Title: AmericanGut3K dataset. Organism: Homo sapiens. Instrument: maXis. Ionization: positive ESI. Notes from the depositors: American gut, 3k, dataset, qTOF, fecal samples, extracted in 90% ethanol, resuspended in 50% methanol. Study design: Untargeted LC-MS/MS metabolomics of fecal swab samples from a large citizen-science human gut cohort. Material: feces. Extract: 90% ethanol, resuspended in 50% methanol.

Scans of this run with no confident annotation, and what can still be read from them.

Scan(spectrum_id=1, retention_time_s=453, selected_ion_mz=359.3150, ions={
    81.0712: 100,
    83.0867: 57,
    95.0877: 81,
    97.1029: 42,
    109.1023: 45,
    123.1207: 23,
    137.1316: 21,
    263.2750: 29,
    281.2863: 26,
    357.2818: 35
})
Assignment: Composition C21H43O4+; not identified further. This scan alone may not settle the call.

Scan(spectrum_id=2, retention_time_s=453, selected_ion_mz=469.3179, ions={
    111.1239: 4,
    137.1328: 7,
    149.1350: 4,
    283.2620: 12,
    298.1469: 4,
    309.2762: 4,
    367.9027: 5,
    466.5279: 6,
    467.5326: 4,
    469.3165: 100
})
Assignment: Ion formula probably C26H45O7+. This scan alone may not settle the call.

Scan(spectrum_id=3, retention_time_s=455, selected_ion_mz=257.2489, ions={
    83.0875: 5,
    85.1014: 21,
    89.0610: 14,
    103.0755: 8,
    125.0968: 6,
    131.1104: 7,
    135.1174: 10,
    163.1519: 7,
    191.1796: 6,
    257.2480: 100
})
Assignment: Ion formula probably C16H33O2+.

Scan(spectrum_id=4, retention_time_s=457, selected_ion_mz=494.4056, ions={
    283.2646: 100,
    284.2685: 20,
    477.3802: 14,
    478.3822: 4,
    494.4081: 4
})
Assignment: Composition C26H56NO7+; not identified further. Much of the strong signal is not assigned to this ion.

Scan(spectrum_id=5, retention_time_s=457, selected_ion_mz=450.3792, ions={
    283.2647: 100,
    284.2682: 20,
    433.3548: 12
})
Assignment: Composition C24H52NO6+; not identified further. Much of the strong signal is not assigned to this ion.

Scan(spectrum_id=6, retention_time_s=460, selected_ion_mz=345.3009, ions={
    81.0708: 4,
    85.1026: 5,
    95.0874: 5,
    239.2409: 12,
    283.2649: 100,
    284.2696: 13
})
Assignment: Composition C20H41O4+; not identified further. This scan alone may not settle the call.

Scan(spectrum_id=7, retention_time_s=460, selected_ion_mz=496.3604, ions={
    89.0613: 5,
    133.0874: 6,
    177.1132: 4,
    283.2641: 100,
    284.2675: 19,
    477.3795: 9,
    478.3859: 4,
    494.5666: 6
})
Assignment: Ion formula probably C28H50NO6+. This scan alone may not settle the call.
Peaks: m/z 283.2641 C18H35O2+

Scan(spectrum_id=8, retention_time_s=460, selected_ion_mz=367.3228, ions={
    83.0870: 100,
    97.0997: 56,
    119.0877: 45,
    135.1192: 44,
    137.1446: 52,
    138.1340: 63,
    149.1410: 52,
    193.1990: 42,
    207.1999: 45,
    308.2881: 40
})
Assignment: Ion formula probably C23H43O3+. This scan alone may not settle the call.

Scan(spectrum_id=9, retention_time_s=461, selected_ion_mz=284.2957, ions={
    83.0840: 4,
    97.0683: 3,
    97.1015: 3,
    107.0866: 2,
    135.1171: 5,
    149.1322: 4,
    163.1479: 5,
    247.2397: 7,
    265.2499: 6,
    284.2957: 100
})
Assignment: Composition C18H38NO+; not identified further. This scan alone may not settle the call.

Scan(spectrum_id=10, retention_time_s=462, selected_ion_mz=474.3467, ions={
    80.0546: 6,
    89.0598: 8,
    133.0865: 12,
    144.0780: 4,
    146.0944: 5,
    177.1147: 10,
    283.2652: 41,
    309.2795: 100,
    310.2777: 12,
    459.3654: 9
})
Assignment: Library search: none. No formula scored well. By mass alone: 89.0598 C4H9O2+.

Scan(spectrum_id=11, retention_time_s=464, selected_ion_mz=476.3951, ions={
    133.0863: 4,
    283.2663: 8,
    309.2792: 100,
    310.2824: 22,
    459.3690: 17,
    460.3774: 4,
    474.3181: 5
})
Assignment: Composition C26H54NO6+; not identified further. Much of the strong signal is not assigned to this ion.

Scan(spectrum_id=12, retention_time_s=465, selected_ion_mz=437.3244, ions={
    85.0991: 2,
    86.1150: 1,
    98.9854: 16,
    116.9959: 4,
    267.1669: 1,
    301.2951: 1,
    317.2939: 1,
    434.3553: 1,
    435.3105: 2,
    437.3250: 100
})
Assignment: Ion formula probably C24H46NaO5+. Another ion of the same compound would help confirm this.

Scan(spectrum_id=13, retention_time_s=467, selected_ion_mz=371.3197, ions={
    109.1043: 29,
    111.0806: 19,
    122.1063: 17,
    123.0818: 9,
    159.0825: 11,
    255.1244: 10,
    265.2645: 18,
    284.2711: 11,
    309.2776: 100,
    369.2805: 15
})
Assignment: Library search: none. No formula scored well. By mass alone: 111.0806 C7H11O+.

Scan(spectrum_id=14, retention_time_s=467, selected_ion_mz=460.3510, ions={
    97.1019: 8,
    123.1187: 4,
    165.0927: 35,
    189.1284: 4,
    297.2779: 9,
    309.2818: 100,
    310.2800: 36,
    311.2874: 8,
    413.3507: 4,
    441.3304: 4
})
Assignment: Ion formula probably C29H47O4+. What was isolated is the M+1 isotope of that ion.

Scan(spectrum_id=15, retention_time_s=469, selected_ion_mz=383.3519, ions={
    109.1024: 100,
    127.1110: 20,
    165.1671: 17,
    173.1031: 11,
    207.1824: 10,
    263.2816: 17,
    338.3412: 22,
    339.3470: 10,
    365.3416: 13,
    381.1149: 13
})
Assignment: C24H47O3+; most likely C24H46O3 as [M+H]+. No structure assigned.

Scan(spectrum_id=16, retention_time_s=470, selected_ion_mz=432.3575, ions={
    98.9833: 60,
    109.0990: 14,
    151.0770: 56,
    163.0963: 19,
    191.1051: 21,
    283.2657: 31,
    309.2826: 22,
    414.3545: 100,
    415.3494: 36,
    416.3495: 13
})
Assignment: Ion formula probably C26H46N3O2+. This scan alone may not settle the call. Much of the strong signal is not assigned to this ion.

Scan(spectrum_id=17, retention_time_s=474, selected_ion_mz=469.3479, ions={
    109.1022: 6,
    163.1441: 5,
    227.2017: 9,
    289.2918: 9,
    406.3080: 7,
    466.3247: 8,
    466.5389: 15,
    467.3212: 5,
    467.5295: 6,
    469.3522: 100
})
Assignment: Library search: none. No formula scored well.

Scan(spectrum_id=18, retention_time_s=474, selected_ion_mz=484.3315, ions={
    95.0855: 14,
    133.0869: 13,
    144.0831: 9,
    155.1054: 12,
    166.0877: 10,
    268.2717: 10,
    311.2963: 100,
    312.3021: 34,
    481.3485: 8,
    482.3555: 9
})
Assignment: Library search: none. No formula scored well. By mass alone: 95.0855 C7H11+.

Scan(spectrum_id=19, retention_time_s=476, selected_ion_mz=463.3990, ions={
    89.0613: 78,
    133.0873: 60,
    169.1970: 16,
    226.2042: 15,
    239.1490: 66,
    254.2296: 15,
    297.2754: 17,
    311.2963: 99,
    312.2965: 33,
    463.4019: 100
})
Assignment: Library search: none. No formula scored well.

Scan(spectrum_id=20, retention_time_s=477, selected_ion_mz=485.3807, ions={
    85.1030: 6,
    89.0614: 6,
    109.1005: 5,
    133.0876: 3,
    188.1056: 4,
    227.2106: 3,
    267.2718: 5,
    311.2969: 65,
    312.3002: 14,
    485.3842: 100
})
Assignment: Ion formula probably C28H53O6+. This scan alone may not settle the call.

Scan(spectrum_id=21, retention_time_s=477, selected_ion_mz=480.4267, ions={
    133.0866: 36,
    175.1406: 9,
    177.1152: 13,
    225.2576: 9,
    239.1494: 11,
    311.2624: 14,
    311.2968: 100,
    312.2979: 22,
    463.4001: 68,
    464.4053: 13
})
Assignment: Ion formula probably C26H58NO6+. This scan alone may not settle the call.

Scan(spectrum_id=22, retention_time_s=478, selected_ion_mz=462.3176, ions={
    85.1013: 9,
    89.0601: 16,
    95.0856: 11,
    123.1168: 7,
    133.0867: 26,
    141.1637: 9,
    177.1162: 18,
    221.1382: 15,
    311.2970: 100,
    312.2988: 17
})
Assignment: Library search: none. No formula scored well. By mass alone: 141.1637 C10H21+, 123.1168 C9H15+, 95.0856 C7H11+, 89.0601 C4H9O2+, 85.1013 C6H13+. Possible markers: 89.0601 (polyethylene glycol unit).

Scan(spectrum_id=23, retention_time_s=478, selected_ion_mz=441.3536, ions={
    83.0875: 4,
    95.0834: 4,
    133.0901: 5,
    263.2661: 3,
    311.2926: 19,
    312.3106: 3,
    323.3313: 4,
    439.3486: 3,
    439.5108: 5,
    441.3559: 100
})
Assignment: Ion formula probably C24H50NaO5+. Another ion of the same compound would help confirm this.

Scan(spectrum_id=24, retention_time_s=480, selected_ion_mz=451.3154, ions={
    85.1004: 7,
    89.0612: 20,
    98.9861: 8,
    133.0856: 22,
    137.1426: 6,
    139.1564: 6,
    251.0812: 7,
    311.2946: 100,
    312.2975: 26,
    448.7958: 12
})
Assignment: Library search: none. Candidate ion formulas, none certain: C25H43N2O5+ (score 0.10, explains 49%). By mass alone: 85.1004 C6H13+.

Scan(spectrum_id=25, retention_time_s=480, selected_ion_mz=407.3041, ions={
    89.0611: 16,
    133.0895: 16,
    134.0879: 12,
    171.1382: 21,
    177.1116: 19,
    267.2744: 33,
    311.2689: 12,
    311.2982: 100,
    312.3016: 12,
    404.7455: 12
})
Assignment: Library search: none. No formula scored well. By mass alone: 171.1382 C10H19O2+.

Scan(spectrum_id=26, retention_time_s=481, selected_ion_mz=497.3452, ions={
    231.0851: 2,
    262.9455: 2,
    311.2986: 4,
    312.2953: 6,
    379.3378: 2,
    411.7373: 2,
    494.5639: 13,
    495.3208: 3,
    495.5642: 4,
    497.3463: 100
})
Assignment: Ion formula probably C28H49O7+. This scan alone may not settle the call.

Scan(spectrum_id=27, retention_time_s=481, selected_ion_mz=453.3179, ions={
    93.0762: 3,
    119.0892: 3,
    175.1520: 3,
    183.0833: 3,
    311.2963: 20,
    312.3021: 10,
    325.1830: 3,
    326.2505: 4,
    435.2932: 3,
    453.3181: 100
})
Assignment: Composition C24H46NaO6+; not identified further. Another ion of the same compound would help confirm this.

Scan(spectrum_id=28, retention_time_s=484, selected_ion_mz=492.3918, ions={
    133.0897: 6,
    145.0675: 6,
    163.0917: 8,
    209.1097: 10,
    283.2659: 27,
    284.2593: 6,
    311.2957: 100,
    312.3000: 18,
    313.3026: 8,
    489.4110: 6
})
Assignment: Tentatively 2-[2-[2-(2-octadecanoyloxyethoxy)ethoxy]ethoxy]acetic acid, CCCCCCCCCCCCCCCCCC(=O)OCCOCCOCCOCC(=O)O or a related isomer (C26H50O7, [M+NH4]+). This scan alone may not settle the call.
Peaks: m/z 284.2593 C17H34NO2+ | m/z 311.2957 C20H39O2+ (C6H15NO5 lost)
Structure candidates for C26H50O7 [M+NH4]+, most likely first: 70% 2-[2-[2-(2-octadecanoyloxyethoxy)ethoxy]ethoxy]acetic acid, CCCCCCCCCCCCCCCCCC(=O)OCCOCCOCCOCC(=O)O | 30% other

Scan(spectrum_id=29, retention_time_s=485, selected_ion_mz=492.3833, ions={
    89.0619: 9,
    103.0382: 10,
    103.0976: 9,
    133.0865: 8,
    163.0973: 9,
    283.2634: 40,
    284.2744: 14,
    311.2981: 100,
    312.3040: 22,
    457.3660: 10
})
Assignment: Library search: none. No formula scored well. By mass alone: 103.0976 C3H11N4+, 103.0382 C4H7O3+.

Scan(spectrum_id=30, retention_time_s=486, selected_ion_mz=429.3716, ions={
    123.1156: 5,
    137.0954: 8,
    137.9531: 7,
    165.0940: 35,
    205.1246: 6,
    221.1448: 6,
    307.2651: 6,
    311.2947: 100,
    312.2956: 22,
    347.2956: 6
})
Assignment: Ion formula probably C29H49O2+. This scan alone may not settle the call.
Peaks: m/z 123.1156 C9H15+ | m/z 137.0954 C9H13O+ | m/z 311.2947 C20H39O2+ (C9H10 lost) | m/z 347.2956 C23H39O2+ (C6H10 lost)
